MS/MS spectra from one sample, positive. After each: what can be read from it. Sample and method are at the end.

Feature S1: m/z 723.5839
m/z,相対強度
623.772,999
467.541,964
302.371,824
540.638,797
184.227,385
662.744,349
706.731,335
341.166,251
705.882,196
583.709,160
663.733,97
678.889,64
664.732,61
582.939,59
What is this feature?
Tentative composition C42H79N2O7+. A better scan would help confirm this. Much of the strong signal is not assigned to this ion. tR 52.3 min.

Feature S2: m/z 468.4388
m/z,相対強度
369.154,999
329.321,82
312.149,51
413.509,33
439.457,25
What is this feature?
Ion formula C29H58NO3+; adduct and structure open. A better scan would help confirm this. Much of the strong signal is not assigned to this ion. tR 52.3 min.

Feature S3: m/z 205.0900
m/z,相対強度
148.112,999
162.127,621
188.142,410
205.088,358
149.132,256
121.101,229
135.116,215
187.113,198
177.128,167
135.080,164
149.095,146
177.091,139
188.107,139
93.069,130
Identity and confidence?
No confident match or formula. tR 52.3 min.

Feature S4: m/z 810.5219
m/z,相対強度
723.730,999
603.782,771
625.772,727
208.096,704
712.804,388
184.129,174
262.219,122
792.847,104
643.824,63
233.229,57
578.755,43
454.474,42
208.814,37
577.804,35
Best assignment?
Ion formula C42H78NNaO10P+; adduct and structure open. A better scan would help confirm this. Much of the strong signal is not assigned to this ion. tR 52.6 min.

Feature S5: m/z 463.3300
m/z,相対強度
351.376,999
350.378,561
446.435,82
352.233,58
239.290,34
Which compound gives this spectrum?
Ion formula C30H43N2O2+; adduct and structure open. A better scan would help confirm this. tR 52.6 min.

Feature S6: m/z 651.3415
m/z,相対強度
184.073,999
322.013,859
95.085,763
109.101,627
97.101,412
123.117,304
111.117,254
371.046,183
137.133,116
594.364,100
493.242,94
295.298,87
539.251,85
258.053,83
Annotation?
Small ions: 137.133 C10H17+, 123.117 C9H15+, 111.117 C8H15+, 109.101 C8H13+, 97.101 C7H13+, 95.085 C7H11+. tR 52.7 min.

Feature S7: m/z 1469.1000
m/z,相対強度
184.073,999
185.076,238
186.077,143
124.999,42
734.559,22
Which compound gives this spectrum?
Tentative composition C80H160NO17P2+. (p = 0.50). tR 52.8 min.
Assigned peaks: 184.073 C5H15NO4P+; 124.999 C2H6O4P+

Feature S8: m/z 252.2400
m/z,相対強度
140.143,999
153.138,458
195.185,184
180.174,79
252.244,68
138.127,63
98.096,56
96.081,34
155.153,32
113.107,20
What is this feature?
Unknown. tR 52.9 min.

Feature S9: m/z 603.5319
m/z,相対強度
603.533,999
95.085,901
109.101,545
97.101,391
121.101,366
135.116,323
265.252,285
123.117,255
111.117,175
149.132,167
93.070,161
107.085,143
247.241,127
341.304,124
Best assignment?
Ion C39H71O4+, likely [M+H-H2O]+ of C39H72O5; structure open. Likely class: Glycerolipids. (p = 0.90). tR 53.2 min.
Assigned peaks: 603.533 precursor; 341.304 C21H41O3+; 265.252 C18H33O+; 247.241 C18H31+; 149.132 C11H17+; 135.116 C10H15+; 123.117 C9H15+; 121.101 C9H13+; 111.117 C8H15+; 109.101 C8H13+; 107.085 C8H11+; 97.101 C7H13+; 95.085 C7H11+; 93.070 C7H9+

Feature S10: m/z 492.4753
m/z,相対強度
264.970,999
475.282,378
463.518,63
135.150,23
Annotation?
Ion formula C32H62NO2+; adduct and structure open. A better scan would help confirm this. Much of the strong signal is not assigned to this ion. tR 53.3 min.

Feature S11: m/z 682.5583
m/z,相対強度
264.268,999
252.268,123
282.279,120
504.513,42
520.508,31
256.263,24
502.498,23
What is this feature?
A weak lead: HexCer 34:1;O2, C40H77NO8, [M+H-H2O]+. (p = 0.60). tR 53.3 min.
Assigned peaks: 504.513 C34H66NO+ (loss of C6H10O6); 282.279 C18H36NO+; 264.268 C18H34N+; 252.268 C17H34N+

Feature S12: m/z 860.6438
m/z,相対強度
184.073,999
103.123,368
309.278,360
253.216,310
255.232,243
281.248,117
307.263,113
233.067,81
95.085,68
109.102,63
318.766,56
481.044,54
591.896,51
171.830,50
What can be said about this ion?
Small ions: 109.102 C8H13+, 103.123 C5H15N2+, 95.085 C7H11+. tR 53.8 min.

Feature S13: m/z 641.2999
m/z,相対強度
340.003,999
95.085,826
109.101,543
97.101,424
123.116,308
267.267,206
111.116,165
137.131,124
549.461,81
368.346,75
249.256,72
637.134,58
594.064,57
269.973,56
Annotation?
Small ions: 123.116 C9H15+, 111.116 C8H15+, 109.101 C8H13+, 97.101 C7H13+, 95.085 C7H11+. tR 53.8 min.

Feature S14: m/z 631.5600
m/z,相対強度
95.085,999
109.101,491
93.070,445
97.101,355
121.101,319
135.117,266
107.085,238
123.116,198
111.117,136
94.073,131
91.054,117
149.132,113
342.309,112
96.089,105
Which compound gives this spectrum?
Tentative composition C41H75O4+. tR 54.0 min.
Assigned peaks: 149.132 C11H17+; 135.117 C10H15+; 123.116 C9H15+; 121.101 C9H13+; 111.117 C8H15+; 109.101 C8H13+; 107.085 C8H11+; 97.101 C7H13+; 95.085 C7H11+; 93.070 C7H9+; 91.054 C7H7+

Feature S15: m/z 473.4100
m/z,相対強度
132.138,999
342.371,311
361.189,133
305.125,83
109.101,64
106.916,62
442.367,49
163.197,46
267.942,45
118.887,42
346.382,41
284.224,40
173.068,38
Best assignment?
Small ions: 132.138 C7H18NO+, 109.101 C8H13+. Tentative formulas, best first: C30H53N2O2+ 0.13. tR 54.3 min.

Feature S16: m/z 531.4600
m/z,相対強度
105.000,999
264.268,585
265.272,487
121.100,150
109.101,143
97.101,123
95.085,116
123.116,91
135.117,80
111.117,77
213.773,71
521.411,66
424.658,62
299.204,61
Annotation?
Small ions: 135.117 C10H15+, 123.116 C9H15+, 111.117 C8H15+, 109.101 C8H13+, 97.101 C7H13+, 95.085 C7H11+. tR 54.4 min.

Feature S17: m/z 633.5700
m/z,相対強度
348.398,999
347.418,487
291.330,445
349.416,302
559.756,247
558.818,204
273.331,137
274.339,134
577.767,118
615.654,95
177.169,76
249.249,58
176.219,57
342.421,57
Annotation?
Tentative composition C41H75O4+. The selected precursor is its M+2 isotope peak. tR 54.5 min.

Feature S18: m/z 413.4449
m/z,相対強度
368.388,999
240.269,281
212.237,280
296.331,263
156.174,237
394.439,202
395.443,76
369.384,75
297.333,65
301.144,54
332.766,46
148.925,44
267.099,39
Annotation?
Precursor loses C2H7N to 368.388. Tentative formulas, best first: C26H57N2O+ 0.83. If right, neutral C26H56N2O, [M+H]+. Under C26H57N2O+: main product ions: 369.384 C23H49N2O+, 368.388 C24H50NO+, 296.331 C20H42N+, 240.269 C16H34N+, 212.237 C14H30N+, 156.174 C10H22N+. tR 55.0 min.

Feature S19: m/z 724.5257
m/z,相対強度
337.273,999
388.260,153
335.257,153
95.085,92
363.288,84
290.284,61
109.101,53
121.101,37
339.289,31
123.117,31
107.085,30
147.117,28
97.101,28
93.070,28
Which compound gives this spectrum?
A weak lead: PE O-36:5, C41H74NO7P, [M+H]+. (p = 0.55). tR 55.0 min.
Assigned peaks: 388.260 C20H39NO4P+; 363.288 C23H39O3+; 337.273 C21H37O3+; 335.257 C21H35O3+; 290.284 C20H36N+; 109.101 C8H13+; 95.085 C7H11+

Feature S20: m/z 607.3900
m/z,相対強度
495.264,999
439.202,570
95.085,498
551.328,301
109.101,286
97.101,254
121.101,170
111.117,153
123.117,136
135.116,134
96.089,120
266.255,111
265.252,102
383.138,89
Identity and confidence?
Ion C38H56O4P+, likely [M+H]+ of C38H55O4P; structure open. (p = 0.80). tR 55.0 min.
Ranked candidates for C38H55O4P [M+H]+: 15% CC(C)(C)c1ccc(OP(=O)(Oc2ccc(C(C)(C)C)cc2C(C)(C)C)Oc2ccc(C(C)(C)C)cc2C(C)(C)C)cc1 (in silico); 6% (2-tert-butylphenyl) bis(2,4-ditert-butylphenyl) phosphate, CC(C)(C)c1ccc(OP(=O)(Oc2ccccc2C(C)(C)C)Oc2ccc(C(C)(C)C)cc2C(C)(C)C)c(C(C)(C)C)c1; 79% other
Assigned peaks: 551.328 C34H48O4P+ (loss of C4H8); 495.264 C30H40O4P+ (loss of C8H16); 439.202 C26H32O4P+ (loss of C12H24); 383.138 C22H24O4P+; 265.252 C18H33O+; 135.116 C10H15+; 123.117 C9H15+; 121.101 C9H13+; 111.117 C8H15+; 109.101 C8H13+; 97.101 C7H13+; 95.085 C7H11+

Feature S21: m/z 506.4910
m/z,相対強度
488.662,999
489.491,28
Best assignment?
Ion formula C33H64NO2+; adduct and structure open. A better scan would help confirm this. Much of the strong signal is not assigned to this ion. tR 55.1 min.

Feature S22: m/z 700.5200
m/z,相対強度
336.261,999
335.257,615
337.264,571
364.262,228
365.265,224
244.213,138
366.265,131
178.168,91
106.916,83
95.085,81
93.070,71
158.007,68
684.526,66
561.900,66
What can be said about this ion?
Small ions: 95.085 C7H11+, 93.070 C7H9+. tR 55.4 min.

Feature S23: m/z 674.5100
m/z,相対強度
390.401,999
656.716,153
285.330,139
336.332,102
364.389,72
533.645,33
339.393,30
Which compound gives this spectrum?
Tentative composition C37H73NO7P+. tR 55.5 min.

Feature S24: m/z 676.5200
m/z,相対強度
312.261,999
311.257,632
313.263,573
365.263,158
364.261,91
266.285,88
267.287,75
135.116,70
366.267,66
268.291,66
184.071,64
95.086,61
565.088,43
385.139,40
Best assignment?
Small ions: 135.116 C10H15+, 95.086 C7H11+. tR 55.7 min.

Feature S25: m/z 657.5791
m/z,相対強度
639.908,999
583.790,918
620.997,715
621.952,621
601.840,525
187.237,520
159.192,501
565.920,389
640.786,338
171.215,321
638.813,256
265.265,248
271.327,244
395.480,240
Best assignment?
Tentative composition C43H77O4+. A better scan would help confirm this. tR 55.8 min.

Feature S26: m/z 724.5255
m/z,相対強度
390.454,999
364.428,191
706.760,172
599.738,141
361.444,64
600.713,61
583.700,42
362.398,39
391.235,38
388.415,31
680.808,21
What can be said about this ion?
Tentative composition C41H75NO7P+. Much of the strong signal is not assigned to this ion. tR 56.0 min.

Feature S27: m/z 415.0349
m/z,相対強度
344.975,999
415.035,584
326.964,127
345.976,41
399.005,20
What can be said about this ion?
Likely inorganic or metal-containing ion. (p = 0.80). tR 56.2 min.

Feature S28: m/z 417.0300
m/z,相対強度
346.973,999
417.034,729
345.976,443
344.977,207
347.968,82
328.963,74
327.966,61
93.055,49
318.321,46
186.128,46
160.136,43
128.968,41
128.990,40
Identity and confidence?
Likely inorganic or metal-containing ion. (p = 0.80). tR 56.3 min.

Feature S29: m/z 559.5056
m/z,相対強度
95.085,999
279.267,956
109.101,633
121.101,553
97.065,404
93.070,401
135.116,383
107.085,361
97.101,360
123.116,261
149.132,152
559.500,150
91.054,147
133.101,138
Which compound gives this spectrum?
Tentative composition C37H67O3+. tR 56.6 min.
Assigned peaks: 279.267 C19H35O+; 149.132 C11H17+; 135.116 C10H15+; 133.101 C10H13+; 123.116 C9H15+; 121.101 C9H13+; 109.101 C8H13+; 107.085 C8H11+; 97.101 C7H13+; 97.065 C6H9O+; 95.085 C7H11+; 93.070 C7H9+; 91.054 C7H7+

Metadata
Organism: Homo sapiens
MS platform: LTQ Orbitrap Velos
Preparation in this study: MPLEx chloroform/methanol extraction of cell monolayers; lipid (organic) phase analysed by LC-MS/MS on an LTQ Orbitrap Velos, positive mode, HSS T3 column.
Material: primary human airway epithelial cells
Treatment: icMERS-CoV infection
Time: 36 h
Method: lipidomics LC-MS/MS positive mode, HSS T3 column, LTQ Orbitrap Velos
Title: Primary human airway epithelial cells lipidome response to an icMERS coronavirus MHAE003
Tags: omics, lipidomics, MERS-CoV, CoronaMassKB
